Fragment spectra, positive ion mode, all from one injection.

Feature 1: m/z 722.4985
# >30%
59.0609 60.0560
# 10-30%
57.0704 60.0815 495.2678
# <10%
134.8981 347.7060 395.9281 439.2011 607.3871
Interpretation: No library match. Formula: undetermined. Eluted at 800 s.

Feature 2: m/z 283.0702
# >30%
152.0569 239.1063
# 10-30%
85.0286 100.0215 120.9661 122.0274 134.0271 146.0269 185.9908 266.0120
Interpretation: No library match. Formula: undetermined. Eluted at 44 s.

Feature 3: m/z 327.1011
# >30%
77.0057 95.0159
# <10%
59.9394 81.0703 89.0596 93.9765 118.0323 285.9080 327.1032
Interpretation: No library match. Ranked ion formulas (unconfirmed): C14H19N2O5S+, score 0.31. Eluted at 673 s.

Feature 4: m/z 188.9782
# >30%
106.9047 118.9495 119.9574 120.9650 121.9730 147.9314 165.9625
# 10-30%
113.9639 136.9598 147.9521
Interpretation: Reads as inorganic or metal-containing ion. Eluted at 848 s.

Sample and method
Source: Mus musculus
MS platform: Q Exactive
Preparation in this study: Pull-down with NQO1 and mouse liver extracts; non-targeted LC-MS/MS on Q Exactive.
This injection: material: liver extract
Title: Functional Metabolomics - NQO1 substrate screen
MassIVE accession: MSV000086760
